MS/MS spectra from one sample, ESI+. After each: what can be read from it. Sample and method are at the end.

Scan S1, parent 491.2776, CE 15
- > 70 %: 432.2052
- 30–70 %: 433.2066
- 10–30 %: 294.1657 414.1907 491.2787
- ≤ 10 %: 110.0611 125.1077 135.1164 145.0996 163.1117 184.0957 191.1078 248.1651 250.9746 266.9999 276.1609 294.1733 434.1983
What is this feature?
Mass differences fit C3H9N to 432.2052. Small ions: 125.1077 C7H13N2+. Elutes at 22.2 min.

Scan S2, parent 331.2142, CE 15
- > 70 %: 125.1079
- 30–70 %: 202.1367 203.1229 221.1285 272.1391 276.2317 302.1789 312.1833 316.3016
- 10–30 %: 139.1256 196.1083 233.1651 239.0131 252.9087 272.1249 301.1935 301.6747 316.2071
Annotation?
Mass differences fit C3H9N to 272.1391. Small ions: 125.1079 C7H13N2+. The spectrum may be mixed. Elutes at 22.2 min.

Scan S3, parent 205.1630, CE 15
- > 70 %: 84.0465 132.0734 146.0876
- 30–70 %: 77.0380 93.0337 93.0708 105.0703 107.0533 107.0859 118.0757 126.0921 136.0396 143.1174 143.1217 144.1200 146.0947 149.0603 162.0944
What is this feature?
No annotation. Elutes at 22.3 min.

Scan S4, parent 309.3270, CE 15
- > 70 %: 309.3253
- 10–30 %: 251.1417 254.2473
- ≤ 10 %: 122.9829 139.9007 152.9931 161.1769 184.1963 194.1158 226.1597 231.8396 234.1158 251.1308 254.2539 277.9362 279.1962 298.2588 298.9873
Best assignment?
Unknown. The spectrum may be mixed. Elutes at 22.3 min.

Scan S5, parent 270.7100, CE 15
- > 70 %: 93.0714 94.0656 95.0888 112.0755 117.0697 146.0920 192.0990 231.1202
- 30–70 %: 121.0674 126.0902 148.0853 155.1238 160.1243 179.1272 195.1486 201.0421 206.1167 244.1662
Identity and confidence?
Not annotated. The spectrum may be mixed. Elutes at 22.4 min.

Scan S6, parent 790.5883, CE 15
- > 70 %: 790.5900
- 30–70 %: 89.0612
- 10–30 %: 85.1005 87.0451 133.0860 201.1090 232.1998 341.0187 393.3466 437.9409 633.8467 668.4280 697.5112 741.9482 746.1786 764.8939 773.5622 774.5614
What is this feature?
Best ion formula, uncertain: C39H84NO14+. The call may need more than this one scan. Elutes at 22.4 min.

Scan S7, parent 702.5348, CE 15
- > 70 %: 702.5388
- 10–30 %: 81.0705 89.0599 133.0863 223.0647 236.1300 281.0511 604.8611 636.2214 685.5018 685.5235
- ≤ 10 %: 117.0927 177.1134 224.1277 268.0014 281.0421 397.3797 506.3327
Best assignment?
Mass differences fit NH3 to 685.5018. Small ions: 89.0599 C4H9O2+, 81.0705 C6H9+. Commonly read as 89.0599 (polyethylene glycol unit), though other structures fit. Elutes at 22.4 min.

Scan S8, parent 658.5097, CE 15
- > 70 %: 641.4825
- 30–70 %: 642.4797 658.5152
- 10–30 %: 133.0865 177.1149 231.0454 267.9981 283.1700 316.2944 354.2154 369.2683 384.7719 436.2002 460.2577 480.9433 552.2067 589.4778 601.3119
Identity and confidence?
Best ion formula, uncertain: C33H72NO11+. The call may need more than this one scan. Elutes at 22.5 min.
Peaks:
642.4797 = C32H68NO11+ loss of CH4
641.4825 = C33H69O11+ loss of NH3
283.1700 = C19H23O2+
133.0865 = C6H13O3+

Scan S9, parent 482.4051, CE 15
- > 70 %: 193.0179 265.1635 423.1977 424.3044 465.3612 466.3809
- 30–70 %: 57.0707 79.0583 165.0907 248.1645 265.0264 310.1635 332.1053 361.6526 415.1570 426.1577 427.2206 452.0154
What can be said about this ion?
Small ions: 57.0707 C4H9+. Elutes at 22.5 min.

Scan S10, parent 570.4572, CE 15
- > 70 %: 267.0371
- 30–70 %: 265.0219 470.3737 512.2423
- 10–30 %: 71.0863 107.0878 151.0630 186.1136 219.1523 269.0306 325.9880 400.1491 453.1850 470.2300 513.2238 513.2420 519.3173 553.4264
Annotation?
Mass differences fit NH3 to 553.4264. Small ions: 71.0863 C5H11+. Elutes at 22.5 min.

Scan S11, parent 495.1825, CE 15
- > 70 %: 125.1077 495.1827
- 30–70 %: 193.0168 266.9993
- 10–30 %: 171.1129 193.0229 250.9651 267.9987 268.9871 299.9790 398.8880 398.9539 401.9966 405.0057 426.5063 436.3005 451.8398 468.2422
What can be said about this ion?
Small ions: 125.1077 C7H13N2+. Elutes at 22.6 min.

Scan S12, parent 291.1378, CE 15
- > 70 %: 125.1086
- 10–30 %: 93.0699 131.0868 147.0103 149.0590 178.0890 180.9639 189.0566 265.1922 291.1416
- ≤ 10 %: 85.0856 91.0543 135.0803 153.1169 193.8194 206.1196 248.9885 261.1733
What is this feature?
Candidate ion formulas, none certain: C12H23N2O4S+ (score 0.10, explains 63%). Small ions: 125.1086 C7H13N2+. The spectrum may be mixed. Elutes at 22.6 min.

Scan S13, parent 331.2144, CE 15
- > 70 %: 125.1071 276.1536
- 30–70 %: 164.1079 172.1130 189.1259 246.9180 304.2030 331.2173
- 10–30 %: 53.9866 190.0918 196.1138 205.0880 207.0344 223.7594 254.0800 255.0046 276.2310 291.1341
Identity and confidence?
Mass differences fit HCN to 304.2030. The spectrum may be mixed. Elutes at 22.7 min.

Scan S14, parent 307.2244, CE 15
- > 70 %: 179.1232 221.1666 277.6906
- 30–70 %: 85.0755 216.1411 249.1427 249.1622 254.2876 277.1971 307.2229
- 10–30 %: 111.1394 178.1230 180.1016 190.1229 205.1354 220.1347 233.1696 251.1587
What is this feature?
Small ions: 85.0755 C4H9N2+. The spectrum may be mixed. Elutes at 22.7 min.

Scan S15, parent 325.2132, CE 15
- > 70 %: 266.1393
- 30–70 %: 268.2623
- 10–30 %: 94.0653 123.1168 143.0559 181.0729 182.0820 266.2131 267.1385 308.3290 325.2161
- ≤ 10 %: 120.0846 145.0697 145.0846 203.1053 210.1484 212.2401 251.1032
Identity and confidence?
Mass differences fit C3H9N to 266.1393. Small ions: 123.1168 C9H15+, 94.0653 C6H8N+. Elutes at 22.8 min.

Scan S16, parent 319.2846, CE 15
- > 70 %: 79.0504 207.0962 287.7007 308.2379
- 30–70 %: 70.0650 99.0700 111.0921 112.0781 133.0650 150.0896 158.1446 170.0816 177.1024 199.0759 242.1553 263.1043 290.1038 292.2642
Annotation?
Small ions: 111.0921 C6H11N2+, 70.0650 C4H8N+. Commonly read as 70.0650 (proline immonium), though other structures fit. Elutes at 22.9 min.

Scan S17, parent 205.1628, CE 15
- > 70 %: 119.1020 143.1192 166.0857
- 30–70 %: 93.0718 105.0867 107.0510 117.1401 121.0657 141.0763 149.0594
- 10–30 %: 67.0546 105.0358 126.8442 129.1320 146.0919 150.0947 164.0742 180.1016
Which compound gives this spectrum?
No annotation. Elutes at 22.9 min.

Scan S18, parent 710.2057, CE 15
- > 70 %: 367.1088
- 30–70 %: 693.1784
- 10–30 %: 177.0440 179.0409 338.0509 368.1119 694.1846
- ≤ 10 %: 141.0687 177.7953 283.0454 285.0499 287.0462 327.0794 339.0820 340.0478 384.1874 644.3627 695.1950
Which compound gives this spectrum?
Candidate ion formulas, none certain: C30H36N3O17+ (score 0.18, explains 88%). Mass differences fit NH3 to 693.1784. Elutes at 22.9 min.

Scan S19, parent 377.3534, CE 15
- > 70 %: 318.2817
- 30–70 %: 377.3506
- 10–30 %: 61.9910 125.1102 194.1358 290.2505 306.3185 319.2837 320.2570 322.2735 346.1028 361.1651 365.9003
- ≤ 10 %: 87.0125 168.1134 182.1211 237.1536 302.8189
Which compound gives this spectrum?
Mass differences fit C3H9N to 318.2817. The spectrum may be mixed. Elutes at 23.0 min.

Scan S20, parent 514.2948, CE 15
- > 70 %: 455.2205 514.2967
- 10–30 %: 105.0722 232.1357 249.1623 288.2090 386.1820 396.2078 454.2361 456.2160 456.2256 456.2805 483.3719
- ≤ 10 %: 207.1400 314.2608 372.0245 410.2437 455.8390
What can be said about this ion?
Mass differences fit C3H9N to 455.2205. Elutes at 23.0 min.

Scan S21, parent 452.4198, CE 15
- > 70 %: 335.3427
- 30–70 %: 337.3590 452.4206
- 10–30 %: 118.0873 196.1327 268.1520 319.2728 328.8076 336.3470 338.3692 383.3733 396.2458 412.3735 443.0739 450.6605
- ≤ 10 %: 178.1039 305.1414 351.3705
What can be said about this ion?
Candidate ion formulas, none certain: C27H54N3O2+ (score 0.11, explains 46%). Small ions: 118.0873 C5H12NO2+. Elutes at 23.1 min.

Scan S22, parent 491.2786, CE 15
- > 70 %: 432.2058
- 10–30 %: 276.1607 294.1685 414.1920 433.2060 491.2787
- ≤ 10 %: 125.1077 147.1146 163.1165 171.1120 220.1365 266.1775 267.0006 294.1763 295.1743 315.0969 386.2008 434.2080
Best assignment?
Mass differences fit C3H9N to 432.2058. Small ions: 125.1077 C7H13N2+. Elutes at 23.1 min.

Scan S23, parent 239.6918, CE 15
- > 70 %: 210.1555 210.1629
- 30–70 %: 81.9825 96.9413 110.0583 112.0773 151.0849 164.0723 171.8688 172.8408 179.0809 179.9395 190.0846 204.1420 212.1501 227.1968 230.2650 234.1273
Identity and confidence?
Unassigned. Elutes at 23.2 min.

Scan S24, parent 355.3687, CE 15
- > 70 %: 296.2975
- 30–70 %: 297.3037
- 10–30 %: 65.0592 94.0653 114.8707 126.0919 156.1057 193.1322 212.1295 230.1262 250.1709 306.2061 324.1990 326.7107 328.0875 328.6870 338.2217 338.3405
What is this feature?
Best ion formula, uncertain: C22H47N2O+. The call may need more than this one scan. Elutes at 23.3 min.

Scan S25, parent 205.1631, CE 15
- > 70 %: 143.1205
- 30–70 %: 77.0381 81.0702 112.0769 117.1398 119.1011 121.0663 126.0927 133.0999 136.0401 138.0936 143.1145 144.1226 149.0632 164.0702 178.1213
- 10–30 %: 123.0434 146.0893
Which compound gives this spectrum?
Mass differences fit C3H9N to 146.0893. Elutes at 23.4 min.

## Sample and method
Instrument: Waters SYNAPT G2-S
